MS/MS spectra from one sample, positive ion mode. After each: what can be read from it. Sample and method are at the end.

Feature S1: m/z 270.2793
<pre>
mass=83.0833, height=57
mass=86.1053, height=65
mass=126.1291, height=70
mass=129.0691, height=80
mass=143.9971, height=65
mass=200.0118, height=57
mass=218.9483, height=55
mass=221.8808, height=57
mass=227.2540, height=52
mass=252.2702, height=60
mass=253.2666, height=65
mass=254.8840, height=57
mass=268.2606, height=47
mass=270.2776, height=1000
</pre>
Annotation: Ion formula probably C17H36NO+. Retention time: 10.9 min.

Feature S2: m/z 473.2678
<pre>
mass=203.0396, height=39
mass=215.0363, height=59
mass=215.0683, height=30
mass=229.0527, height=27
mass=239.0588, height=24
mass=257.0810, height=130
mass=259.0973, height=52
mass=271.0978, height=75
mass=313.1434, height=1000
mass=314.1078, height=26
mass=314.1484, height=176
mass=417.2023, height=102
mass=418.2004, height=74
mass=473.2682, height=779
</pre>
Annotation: Ranked ion formulas (unconfirmed): C23H41N2O6S+, score 0.12. Retention time: 10.9 min.

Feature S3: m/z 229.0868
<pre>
mass=121.0654, height=24 "C8H9O+"
mass=131.0429, height=21
mass=163.9688, height=21
mass=169.0669, height=27
mass=173.0606, height=48 "C11H9O2+"
mass=173.1044, height=28
mass=175.0407, height=47 "C10H7O3+"
mass=176.0422, height=30
mass=187.0401, height=61 "C11H7O3+"
mass=187.0753, height=45 "C12H11O2+"
mass=213.0547, height=122 "C13H9O3+"
mass=214.0630, height=28
mass=227.1165, height=23
mass=229.0856, height=1000 "C14H13O3+ precursor"
</pre>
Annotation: Ion formula probably C14H13O3+. (p = 0.87). Retention time: 11.0 min.
Possible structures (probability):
  Seselin, CC1(C)C=Cc2c(ccc3ccc(=O)oc23)O1 as [M+H]+ 0.21
  3-ethenyl-6-hydroxy-2-[(Z)-prop-1-enyl]chromen-4-one, C=Cc1c(C=CC)oc2ccc(O)cc2c1=O as [M+H]+ 0.06
  Marmesin, CC(C)(O)C1Cc2cc3ccc(=O)oc3cc2O1 as [M+H-H2O]+ 0.05
  other 0.68

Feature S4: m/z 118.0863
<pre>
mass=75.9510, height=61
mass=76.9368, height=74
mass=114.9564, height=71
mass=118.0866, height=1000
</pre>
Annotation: Composition C5H12NO2+; not identified further. Retention time: 11.0 min.

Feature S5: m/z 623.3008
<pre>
mass=243.1065, height=123
mass=245.0816, height=273 "C14H13O4+"
mass=257.0795, height=465 "C15H13O4+"
mass=313.1442, height=1000 "C19H21O4+"
mass=325.1482, height=185
mass=381.2074, height=901 "C24H29O4+"
mass=382.2102, height=242
mass=487.1732, height=315 "C29H27O7+"
mass=488.1777, height=129
mass=555.2352, height=900 "C34H35O7+"
mass=556.2356, height=350
mass=557.2372, height=124
mass=567.2320, height=165
mass=623.3006, height=574 "C39H43O7+ precursor"
</pre>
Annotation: C39H43O7+; most likely C39H42O7 as [M+H]+. No structure assigned. (p = 0.80). Retention time: 11.1 min.

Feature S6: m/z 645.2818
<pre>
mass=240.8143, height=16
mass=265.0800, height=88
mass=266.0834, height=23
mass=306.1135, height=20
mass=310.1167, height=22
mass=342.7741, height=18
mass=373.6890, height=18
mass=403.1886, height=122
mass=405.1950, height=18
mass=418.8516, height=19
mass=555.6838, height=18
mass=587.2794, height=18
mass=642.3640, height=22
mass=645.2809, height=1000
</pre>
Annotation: Ion formula probably C39H42NaO7+. Another ion of the same compound would help confirm this. Retention time: 11.1 min.

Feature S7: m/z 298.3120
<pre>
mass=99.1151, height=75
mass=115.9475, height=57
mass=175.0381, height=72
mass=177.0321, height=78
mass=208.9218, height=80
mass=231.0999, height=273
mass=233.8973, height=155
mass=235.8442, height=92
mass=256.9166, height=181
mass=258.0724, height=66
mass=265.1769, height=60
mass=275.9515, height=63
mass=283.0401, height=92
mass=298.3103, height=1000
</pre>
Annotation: Ion formula probably C19H40NO+. A better scan would help confirm this. Retention time: 11.2 min.

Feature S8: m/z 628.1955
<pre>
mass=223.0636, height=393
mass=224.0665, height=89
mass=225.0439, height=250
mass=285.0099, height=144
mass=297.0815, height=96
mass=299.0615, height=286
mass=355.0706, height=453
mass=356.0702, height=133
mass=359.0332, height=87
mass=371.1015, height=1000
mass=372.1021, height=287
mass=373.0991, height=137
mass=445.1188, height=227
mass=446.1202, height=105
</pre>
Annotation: Likely siloxane background ion. (p = 0.95). Retention time: 11.2 min.

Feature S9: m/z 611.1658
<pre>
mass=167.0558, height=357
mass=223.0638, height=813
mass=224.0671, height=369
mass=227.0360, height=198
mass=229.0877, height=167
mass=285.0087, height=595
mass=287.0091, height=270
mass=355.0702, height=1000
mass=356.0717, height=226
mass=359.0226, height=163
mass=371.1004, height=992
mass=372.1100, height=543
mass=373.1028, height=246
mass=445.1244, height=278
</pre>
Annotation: No annotation. Retention time: 11.2 min.

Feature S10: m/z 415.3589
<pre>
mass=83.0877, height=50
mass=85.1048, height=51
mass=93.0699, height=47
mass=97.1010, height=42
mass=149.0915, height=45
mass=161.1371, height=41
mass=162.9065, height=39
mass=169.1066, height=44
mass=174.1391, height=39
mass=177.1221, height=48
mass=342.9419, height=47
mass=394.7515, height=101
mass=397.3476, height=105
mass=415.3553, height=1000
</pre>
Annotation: Ion formula probably C28H47O2+. A better scan would help confirm this. Retention time: 11.2 min.

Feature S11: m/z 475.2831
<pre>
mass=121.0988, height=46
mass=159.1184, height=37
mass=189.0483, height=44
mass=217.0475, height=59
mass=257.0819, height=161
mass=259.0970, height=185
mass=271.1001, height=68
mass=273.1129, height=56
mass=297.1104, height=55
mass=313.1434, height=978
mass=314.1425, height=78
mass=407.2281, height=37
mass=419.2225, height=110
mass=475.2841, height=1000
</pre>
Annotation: Mass differences fit C4H8 to 419.2225. Ranked ion formulas (unconfirmed): C23H43N2O6S+, score 0.16. Retention time: 11.2 min.

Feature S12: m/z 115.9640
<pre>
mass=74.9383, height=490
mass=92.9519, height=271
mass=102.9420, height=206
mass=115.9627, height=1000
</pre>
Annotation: Likely inorganic or metal-containing ion. (p = 0.80). Retention time: 11.2 min.

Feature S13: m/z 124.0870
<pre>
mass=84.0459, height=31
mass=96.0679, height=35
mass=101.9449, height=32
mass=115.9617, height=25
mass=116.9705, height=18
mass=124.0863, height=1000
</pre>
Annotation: Ion formula probably C6H10N3+. Retention time: 11.3 min.

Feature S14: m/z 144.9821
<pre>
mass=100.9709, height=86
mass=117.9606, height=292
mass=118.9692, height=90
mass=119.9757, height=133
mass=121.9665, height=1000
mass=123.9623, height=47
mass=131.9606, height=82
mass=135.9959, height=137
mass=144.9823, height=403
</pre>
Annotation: Likely inorganic or metal-containing ion. (p = 0.80). Retention time: 11.3 min.

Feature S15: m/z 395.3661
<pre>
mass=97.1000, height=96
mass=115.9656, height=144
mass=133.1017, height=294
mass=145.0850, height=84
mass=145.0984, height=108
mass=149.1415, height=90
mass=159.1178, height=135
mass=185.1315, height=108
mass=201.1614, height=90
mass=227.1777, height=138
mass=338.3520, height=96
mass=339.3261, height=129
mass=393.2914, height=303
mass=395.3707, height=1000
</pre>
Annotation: Ion formula probably C29H47+. A better scan would help confirm this. Retention time: 11.3 min.

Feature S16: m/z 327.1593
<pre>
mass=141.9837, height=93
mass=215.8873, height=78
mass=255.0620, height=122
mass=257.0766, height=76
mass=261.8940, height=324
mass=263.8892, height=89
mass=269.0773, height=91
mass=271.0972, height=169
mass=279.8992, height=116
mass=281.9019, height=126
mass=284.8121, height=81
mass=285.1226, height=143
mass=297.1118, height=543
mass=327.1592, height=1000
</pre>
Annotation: Ion formula probably C20H23O4+. Retention time: 11.4 min.

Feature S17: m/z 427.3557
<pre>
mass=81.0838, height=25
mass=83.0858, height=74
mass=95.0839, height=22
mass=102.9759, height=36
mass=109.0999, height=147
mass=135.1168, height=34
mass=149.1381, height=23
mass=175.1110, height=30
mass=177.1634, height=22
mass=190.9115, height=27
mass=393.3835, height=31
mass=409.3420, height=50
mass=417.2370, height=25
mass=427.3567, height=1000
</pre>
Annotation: Ion formula probably C29H47O2+. Retention time: 11.4 min.

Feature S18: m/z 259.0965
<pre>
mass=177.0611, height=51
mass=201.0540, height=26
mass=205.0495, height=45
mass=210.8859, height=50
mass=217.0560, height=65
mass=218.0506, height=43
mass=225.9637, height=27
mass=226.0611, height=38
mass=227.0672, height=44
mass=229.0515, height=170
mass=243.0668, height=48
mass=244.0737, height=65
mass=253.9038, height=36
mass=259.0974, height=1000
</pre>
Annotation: Composition C15H15O4+; not identified further. Retention time: 11.4 min.

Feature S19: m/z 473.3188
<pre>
mass=190.9025, height=70
mass=201.0494, height=72
mass=249.0716, height=536
mass=250.0787, height=96
mass=284.8121, height=83
mass=305.1305, height=260 "C17H22O3P+"
mass=313.1393, height=168
mass=314.1451, height=66
mass=336.8921, height=72
mass=361.1925, height=1000 "C21H30O3P+"
mass=362.1995, height=245
mass=417.2554, height=453 "C25H38O3P+"
mass=418.2668, height=72
mass=473.3188, height=737 "C29H46O3P+ precursor"
</pre>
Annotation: C29H46O3P+; most likely C29H45O3P as [M+H]+. No structure assigned. Class: Benzene and substituted derivatives. (p = 0.87). Retention time: 11.5 min.
Possible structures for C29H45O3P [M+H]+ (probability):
  CC(C)(C)c1ccc(OP(C)(=O)Oc2ccc(C(C)(C)C)cc2C(C)(C)C)c(C(C)(C)C)c1 0.25
  bis(2,4-ditert-butylphenyl) methyl phosphite, COP(Oc1ccc(C(C)(C)C)cc1C(C)(C)C)Oc1ccc(C(C)(C)C)cc1C(C)(C)C 0.14
  Cc1cc(C(C)(C)C)c(OP(O)Oc2ccc(C(C)(C)C)cc2C(C)(C)C)c(C(C)(C)C)c1 0.11
  other 0.50

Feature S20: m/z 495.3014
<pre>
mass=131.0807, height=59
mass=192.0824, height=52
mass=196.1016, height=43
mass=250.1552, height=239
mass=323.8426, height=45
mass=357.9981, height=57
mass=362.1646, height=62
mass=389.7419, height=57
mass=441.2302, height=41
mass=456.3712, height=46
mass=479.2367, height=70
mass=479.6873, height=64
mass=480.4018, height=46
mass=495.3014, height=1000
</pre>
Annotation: Composition C29H45NaO3P+; not identified further. Another ion of the same compound would help confirm this. Retention time: 11.5 min.

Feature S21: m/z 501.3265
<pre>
mass=181.0905, height=32
mass=182.0727, height=32
mass=205.0890, height=43
mass=206.0938, height=32
mass=220.1144, height=103
mass=221.1168, height=43
mass=222.1150, height=30
mass=234.1298, height=80 "C17H16N+"
mass=235.1296, height=88
mass=250.1593, height=1000 "C18H20N+"
mass=251.1648, height=279
mass=284.8134, height=38
mass=499.3108, height=28
mass=501.3331, height=81
</pre>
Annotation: Ion formula probably C36H41N2+. A better scan would help confirm this. (p = 0.73). Retention time: 11.5 min.

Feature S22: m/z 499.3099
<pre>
mass=195.1071, height=83
mass=196.1025, height=65
mass=202.7926, height=69
mass=220.1155, height=132
mass=235.1341, height=210
mass=250.1597, height=1000 "C18H20N+"
mass=251.1618, height=275
mass=284.1467, height=110
mass=347.1493, height=120
mass=377.2012, height=189 "C27H25N2+"
mass=378.2072, height=106
mass=484.2902, height=88
mass=497.2933, height=252
mass=499.3144, height=187 "C36H39N2+ precursor"
</pre>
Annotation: Ion formula probably C36H39N2+. (p = 0.59). Retention time: 11.5 min.

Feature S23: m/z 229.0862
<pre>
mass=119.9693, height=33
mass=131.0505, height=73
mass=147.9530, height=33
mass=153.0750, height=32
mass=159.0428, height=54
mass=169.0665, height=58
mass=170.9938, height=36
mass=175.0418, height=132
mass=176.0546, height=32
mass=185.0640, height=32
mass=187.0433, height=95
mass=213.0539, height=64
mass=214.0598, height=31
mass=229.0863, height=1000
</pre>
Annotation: Composition C14H13O3+; not identified further. Retention time: 11.6 min.

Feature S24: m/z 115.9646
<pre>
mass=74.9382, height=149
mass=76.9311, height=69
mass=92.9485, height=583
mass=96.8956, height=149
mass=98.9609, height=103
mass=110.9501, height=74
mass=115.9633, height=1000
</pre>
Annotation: Likely inorganic or metal-containing ion. A better scan would help confirm this. (p = 0.76). Retention time: 11.6 min.

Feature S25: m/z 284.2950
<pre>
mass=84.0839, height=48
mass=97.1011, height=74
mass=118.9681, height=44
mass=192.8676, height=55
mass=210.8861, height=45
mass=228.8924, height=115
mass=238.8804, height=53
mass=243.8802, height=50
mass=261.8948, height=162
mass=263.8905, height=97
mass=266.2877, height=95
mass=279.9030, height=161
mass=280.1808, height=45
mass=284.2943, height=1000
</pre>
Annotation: Ion formula probably C18H38NO+. Retention time: 11.6 min.

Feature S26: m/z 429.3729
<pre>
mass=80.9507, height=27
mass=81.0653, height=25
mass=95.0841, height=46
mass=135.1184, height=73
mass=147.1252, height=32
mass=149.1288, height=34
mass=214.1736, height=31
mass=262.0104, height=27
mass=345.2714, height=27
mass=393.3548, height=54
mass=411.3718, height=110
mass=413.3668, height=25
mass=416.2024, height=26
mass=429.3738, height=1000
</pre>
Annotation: Ion formula probably C29H49O2+. Retention time: 11.6 min.

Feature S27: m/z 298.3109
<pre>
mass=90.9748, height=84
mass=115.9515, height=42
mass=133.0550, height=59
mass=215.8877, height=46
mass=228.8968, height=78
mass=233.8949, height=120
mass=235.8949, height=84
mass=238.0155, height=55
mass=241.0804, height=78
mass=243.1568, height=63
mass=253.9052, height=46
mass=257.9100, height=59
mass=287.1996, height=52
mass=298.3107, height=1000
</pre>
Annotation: Ion formula probably C19H40NO+. Retention time: 11.7 min.

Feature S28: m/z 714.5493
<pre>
mass=250.2531, height=84 "C17H32N+"
mass=262.2525, height=1000 "C18H32N+"
mass=263.2574, height=190
mass=272.2545, height=104
mass=280.2614, height=74 "C18H34NO+"
mass=381.2098, height=61
mass=504.4799, height=72 "C33H62NO2+"
mass=516.4791, height=163 "C34H62NO2+"
mass=534.4880, height=570 "C34H64NO3+"
mass=535.4922, height=127
mass=552.4974, height=64 "C34H66NO4+"
mass=696.5372, height=656 "C40H74NO8+"
mass=697.5463, height=223
mass=698.5381, height=93
</pre>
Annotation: A weak lead: HexCer 34:2;O3, C40H75NO9, [M+H]+. (p = 0.51). Retention time: 11.7 min.

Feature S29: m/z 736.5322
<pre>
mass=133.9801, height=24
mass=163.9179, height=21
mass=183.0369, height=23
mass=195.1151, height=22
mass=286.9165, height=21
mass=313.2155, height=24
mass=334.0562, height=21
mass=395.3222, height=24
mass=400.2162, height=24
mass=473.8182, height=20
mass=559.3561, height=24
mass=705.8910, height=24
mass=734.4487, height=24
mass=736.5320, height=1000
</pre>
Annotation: Composition C40H75NNaO9+; not identified further. Another ion of the same compound would help confirm this. Retention time: 11.8 min.

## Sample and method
Organism or sample type: Citrus sinensis
Acquired on: maXis 4G
Study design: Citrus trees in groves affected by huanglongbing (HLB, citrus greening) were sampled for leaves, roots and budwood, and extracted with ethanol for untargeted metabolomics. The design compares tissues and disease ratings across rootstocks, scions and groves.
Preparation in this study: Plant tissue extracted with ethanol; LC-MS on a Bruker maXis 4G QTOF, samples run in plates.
Health: Survivor
Hlb disease rating: 1
Strain: Hamlin
Material: Roots
Genotype: rootstock: Swingle
Project: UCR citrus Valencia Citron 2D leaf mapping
